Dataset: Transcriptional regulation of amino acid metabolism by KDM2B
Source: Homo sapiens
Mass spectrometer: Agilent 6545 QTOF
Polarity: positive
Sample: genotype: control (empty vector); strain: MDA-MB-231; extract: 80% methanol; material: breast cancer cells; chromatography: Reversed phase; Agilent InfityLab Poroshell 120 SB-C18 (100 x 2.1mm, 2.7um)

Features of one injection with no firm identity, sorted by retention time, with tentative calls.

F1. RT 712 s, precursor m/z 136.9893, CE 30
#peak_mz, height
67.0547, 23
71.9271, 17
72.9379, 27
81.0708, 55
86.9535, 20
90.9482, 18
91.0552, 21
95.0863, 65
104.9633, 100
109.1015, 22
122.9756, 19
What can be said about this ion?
Probably not a sample metabolite as such: iron adduct ion, FeC2H9O3+. (p = 0.95)

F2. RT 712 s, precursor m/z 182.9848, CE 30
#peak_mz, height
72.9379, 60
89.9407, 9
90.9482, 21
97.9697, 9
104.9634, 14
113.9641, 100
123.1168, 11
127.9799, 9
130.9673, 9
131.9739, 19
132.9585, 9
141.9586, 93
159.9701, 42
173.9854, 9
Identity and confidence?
Reads as inorganic or metal-containing ion. (p = 0.80)

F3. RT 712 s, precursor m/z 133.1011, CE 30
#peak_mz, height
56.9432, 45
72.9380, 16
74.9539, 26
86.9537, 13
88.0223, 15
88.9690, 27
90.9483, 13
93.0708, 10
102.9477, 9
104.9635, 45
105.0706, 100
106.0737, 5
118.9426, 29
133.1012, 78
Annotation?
Reads as inorganic or metal-containing ion. (p = 0.80)

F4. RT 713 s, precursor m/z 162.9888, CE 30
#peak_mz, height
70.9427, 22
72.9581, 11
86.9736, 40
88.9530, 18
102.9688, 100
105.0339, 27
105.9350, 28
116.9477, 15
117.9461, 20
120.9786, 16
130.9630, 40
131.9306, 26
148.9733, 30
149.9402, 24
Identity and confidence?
Reads as inorganic or metal-containing ion. (p = 0.80)

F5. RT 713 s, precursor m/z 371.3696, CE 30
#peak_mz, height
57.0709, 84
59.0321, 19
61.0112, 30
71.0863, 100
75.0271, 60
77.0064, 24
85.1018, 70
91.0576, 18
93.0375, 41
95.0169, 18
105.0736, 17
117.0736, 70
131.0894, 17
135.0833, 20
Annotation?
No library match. No confident formula. By mass alone: 85.1018 C6H13+, 71.0863 C5H11+.

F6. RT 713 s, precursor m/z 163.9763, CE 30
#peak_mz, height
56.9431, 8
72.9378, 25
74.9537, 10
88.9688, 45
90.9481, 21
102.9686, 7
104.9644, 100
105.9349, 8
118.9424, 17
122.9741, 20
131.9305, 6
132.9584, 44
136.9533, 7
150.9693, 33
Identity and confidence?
Reads as inorganic or metal-containing ion. (p = 0.80)

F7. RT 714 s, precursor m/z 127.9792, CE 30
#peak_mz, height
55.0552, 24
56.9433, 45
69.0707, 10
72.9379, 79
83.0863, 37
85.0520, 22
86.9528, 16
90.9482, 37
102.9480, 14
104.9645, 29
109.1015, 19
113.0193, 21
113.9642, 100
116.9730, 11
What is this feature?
Reads as inorganic or metal-containing ion. (p = 0.80)

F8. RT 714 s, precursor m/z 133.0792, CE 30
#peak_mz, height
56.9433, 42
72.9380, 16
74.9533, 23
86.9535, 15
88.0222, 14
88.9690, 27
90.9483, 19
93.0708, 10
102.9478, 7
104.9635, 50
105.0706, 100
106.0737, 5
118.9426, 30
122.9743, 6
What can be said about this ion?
Ion formula probably C5H13N2S+. Much of the strong signal is not assigned to this ion.

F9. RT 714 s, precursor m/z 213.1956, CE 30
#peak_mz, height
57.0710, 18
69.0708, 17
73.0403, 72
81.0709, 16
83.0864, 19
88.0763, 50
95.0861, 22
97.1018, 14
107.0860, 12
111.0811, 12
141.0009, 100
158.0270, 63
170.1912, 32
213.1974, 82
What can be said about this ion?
Ion C12H25N2O+, likely [M+H]+ of C12H24N2O; structure open. (p = 0.79).
Assigned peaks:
  m/z 213.1974 C12H25N2O+ (precursor)
  m/z 170.1912 C11H24N+
  m/z 111.0811 C7H11O+
  m/z 107.0860 C8H11+
  m/z 97.1018 C7H13+
  m/z 95.0861 C7H11+
  m/z 88.0763 C4H10NO+
  m/z 83.0864 C6H11+
  m/z 81.0709 C6H9+
  m/z 73.0403 C2H5N2O+
  m/z 69.0708 C5H9+
  m/z 57.0710 C4H9+
Candidates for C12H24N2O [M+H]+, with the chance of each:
  CCCCCCCCC=CCNC(N)=O (in silico) (0.11)
  5-nonyl-4,5-dihydro-1,3-oxazol-2-amine, CCCCCCCCCC1CN=C(N)O1 (0.03)
  none of these (0.86)

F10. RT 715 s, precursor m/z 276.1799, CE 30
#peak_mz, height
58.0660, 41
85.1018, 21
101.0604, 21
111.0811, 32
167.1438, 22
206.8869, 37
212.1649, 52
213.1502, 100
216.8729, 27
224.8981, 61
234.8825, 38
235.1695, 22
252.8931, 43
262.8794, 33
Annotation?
Ion formula probably C13H26NO5+. (p = 0.81).
Assigned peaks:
  m/z 213.1502 C12H21O3+
  m/z 212.1649 C12H22NO2+
  m/z 167.1438 C11H19O+
  m/z 111.0811 C7H11O+
  m/z 101.0604 C5H9O2+
  m/z 85.1018 C6H13+

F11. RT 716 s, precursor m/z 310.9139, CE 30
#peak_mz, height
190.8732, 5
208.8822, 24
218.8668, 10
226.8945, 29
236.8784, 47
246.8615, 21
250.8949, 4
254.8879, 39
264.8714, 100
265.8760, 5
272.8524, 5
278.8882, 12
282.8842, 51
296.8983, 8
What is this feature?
Reads as inorganic or metal-containing ion. (p = 0.80)

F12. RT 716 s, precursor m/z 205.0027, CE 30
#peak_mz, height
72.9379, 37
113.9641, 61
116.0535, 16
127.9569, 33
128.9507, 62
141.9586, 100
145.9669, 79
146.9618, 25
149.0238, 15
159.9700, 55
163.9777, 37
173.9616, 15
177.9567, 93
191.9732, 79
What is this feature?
Reads as inorganic or metal-containing ion. (p = 0.80)

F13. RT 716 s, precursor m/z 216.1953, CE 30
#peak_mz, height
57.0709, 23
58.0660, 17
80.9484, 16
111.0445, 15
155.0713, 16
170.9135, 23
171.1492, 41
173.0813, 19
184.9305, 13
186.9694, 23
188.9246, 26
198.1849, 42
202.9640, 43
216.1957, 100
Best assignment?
The ion is C12H26NO2+. Much of the strong signal is not assigned to this ion.

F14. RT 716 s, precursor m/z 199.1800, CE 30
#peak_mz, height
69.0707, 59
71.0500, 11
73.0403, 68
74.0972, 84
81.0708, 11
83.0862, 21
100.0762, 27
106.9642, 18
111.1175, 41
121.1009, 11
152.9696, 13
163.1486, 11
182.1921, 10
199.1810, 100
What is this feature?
Ion C11H23N2O+, likely [M+H]+ of C11H22N2O; structure open. (p = 0.90).
Assigned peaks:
  m/z 199.1810 C11H23N2O+ (precursor)
  m/z 121.1009 C9H13+
  m/z 111.1175 C8H15+
  m/z 100.0762 C5H10NO+
  m/z 83.0862 C6H11+
  m/z 81.0708 C6H9+
  m/z 74.0972 C4H12N+
  m/z 73.0403 C2H5N2O+
  m/z 71.0500 C4H7O+
  m/z 69.0707 C5H9+
Candidates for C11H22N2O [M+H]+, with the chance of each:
  3-cyclohexyl-1,1-diethylurea, CCN(CC)C(=O)NC1CCCCC1 (0.10)
  none of these (0.90)

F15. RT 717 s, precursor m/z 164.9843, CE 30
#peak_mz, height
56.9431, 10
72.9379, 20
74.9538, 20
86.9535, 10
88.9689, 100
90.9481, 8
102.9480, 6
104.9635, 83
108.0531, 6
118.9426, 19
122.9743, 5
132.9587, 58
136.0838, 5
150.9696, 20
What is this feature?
Reads as inorganic or metal-containing ion. (p = 0.80)

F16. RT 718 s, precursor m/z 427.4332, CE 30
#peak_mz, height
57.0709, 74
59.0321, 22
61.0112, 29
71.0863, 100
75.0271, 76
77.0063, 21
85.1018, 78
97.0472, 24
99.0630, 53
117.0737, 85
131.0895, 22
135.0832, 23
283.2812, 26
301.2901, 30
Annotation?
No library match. No confident formula. By mass alone: 85.1018 C6H13+, 71.0863 C5H11+.

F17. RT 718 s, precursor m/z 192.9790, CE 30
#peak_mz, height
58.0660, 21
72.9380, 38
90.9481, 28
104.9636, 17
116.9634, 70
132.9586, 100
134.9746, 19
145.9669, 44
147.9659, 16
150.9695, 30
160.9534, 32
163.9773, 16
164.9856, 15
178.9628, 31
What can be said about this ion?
Reads as inorganic or metal-containing ion. (p = 0.80)

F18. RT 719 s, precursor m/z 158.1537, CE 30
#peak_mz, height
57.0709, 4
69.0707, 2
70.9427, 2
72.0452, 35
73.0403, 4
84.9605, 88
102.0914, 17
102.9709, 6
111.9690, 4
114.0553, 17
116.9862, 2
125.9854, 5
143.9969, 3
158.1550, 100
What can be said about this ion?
Ion C9H20NO+, likely [M+H]+ of C9H19NO; structure open.

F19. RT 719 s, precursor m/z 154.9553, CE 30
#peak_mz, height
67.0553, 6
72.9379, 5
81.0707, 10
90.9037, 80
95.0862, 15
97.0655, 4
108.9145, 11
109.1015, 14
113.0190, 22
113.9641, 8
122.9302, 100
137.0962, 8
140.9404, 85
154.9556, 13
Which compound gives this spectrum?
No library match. No confident formula. Precursor loses CH4O to 122.9302, C2H6O to 108.9145.

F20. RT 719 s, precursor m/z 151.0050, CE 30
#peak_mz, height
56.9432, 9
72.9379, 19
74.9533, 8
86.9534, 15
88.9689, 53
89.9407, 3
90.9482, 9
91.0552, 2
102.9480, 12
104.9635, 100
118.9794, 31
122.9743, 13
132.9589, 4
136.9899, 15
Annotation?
Reads as inorganic or metal-containing ion. (p = 0.80)

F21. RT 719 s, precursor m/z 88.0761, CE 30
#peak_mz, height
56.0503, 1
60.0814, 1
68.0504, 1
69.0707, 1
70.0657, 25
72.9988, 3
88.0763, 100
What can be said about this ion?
The ion is C4H10NO+. (p = 0.92).
Assigned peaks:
  m/z 88.0763 C4H10NO+ (precursor)
  m/z 70.0657 C4H8N+
  m/z 60.0814 C3H10N+
Candidates, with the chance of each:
  Diethanolamine, OCCNCCO as [M+H-H2O]+ (0.28)
  1,2-dimethylaziridin-2-ol, CN1CC1(C)O as [M+H]+ (0.05)
  2-(1-Aziridinyl)ethanol, OCCN1CC1 as [M+H]+ (0.04)
  none of these (0.63)

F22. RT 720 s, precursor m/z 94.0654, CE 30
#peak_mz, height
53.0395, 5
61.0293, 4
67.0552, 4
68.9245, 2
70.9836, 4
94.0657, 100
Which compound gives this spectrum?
Ion formula probably C6H8N+.

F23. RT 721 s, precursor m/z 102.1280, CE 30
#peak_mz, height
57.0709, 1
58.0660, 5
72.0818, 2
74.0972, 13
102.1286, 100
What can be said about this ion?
Likely Triethylamine, CCN(CC)CC (C6H15N, [M+H]+). (p = 0.78).
Assigned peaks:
  m/z 102.1286 C6H16N+ (precursor)
  m/z 74.0972 C4H12N+
  m/z 72.0818 C4H10N+
  m/z 58.0660 C3H8N+
  m/z 57.0709 C4H9+
Candidates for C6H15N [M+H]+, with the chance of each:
  Triethylamine, CCN(CC)CC (0.78)
  none of these (0.22)

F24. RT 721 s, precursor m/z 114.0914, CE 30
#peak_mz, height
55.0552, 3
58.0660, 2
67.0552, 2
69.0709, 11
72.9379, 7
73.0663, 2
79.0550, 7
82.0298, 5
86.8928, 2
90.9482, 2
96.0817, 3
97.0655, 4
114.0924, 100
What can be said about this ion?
Ion C6H12NO+, likely [M+H]+ of C6H11NO; structure open. (p = 0.78).
Assigned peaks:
  m/z 114.0924 C6H12NO+ (precursor)
  m/z 97.0655 C6H9O+
  m/z 96.0817 C6H10N+
  m/z 79.0550 C6H7+
  m/z 69.0709 C5H9+
  m/z 67.0552 C5H7+
  m/z 58.0660 C3H8N+
  m/z 55.0552 C4H7+
Candidates, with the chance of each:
  Caprolactam, OC1=NCCCCC1 as [M+H]+ (0.26)
  Aminocaproic acid, NCCCCCC(=O)O as [M+H-H2O]+ (0.06)
  none of these (0.68)

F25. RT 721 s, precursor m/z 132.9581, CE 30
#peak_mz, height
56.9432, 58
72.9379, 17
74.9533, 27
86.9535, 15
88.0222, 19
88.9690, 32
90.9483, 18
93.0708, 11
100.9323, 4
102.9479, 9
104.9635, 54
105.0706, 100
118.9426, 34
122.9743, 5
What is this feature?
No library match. No confident formula. Precursor loses CO to 104.9635, C2H2O to 90.9483, CO2 to 88.9690, C2H4O2 to 72.9379.

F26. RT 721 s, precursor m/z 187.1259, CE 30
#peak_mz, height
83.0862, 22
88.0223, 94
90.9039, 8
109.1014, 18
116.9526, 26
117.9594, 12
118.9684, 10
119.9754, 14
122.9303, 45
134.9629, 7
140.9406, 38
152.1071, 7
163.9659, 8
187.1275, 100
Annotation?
Tentatively 3-cyclohexyl-1,1-dimethylthiourea, CN(C)C(=S)NC1CCCCC1 (C9H18N2S, [M+H]+).

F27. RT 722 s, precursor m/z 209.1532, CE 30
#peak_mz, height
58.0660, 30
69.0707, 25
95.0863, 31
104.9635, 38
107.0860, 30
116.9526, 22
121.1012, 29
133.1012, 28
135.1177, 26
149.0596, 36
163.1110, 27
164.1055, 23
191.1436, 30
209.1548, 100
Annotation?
Ion C13H21O2+, likely [M+H]+ of C13H20O2; structure open. (p = 0.92).
Assigned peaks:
  m/z 209.1548 C13H21O2+ (precursor)
  m/z 191.1436 C13H19O+
  m/z 135.1177 C10H15+
  m/z 133.1012 C10H13+
  m/z 121.1012 C9H13+
  m/z 107.0860 C8H11+
  m/z 95.0863 C7H11+
  m/z 69.0707 C5H9+

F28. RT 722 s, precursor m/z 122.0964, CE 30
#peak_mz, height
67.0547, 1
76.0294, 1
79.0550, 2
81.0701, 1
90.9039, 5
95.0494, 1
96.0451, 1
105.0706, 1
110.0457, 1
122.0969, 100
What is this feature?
The ion is C8H12N+.

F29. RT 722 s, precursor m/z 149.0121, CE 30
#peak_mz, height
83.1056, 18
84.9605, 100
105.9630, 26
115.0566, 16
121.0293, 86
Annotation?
Reads as inorganic or metal-containing ion. A better scan would help confirm this. (p = 0.78)
